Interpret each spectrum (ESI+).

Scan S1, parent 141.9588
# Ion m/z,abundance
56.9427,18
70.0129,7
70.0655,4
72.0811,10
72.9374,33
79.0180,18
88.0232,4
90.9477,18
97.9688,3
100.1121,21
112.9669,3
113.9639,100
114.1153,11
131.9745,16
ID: Reads as inorganic or metal-containing ion. (p = 0.80). Retention time: 295 s.

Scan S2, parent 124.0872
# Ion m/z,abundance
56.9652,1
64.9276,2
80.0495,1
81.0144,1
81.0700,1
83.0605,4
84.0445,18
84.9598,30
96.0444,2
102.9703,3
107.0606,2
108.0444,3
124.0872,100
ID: Ion formula probably C6H10N3+. This spectrum alone may not be enough to confirm it. Retention time: 295 s.

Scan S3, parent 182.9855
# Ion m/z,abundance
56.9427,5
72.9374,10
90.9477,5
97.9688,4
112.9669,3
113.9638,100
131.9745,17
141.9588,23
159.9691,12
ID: Reads as inorganic or metal-containing ion. (p = 0.80). Retention time: 296 s.

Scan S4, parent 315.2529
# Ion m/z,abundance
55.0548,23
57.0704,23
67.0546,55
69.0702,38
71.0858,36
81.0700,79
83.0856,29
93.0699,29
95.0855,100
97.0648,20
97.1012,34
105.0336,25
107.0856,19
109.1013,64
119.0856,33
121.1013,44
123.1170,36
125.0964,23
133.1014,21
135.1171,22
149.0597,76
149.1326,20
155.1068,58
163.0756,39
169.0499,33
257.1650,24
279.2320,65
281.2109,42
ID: C18H35O4+; most likely C18H34O4 as [M+H]+. No structure assigned. A better scan would help confirm this. (p = 0.75). Retention time: 296 s.

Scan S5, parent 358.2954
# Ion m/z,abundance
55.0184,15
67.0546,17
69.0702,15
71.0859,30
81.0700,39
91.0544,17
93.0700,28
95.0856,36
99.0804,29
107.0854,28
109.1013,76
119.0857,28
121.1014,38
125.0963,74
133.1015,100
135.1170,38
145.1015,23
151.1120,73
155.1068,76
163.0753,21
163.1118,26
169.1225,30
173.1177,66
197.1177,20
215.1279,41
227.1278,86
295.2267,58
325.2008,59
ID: Ion formula probably C20H40NO4+. A better scan would help confirm this. (p = 0.77). Retention time: 300 s.

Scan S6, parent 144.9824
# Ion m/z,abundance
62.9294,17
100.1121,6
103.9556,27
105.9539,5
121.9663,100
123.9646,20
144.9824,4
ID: Reads as inorganic or metal-containing ion. (p = 0.80). Retention time: 305 s.

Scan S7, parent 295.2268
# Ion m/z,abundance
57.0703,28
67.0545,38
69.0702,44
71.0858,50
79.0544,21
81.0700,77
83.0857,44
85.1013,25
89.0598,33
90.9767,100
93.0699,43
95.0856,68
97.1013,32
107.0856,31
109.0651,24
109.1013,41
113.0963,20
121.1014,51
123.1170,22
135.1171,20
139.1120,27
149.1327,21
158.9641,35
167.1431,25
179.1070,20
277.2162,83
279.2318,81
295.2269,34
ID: C18H31O3+; most likely C18H30O3 as [M+H]+. No structure assigned. (p = 0.81). Retention time: 305 s.

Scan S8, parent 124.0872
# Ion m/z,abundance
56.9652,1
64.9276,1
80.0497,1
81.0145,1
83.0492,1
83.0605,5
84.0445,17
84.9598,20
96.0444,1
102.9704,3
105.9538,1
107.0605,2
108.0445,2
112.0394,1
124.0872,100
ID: Ion formula probably C6H10N3+. This spectrum alone may not be enough to confirm it. Retention time: 306 s.

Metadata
Sample origin: Homo sapiens
Acquired on: Q Exactive
Study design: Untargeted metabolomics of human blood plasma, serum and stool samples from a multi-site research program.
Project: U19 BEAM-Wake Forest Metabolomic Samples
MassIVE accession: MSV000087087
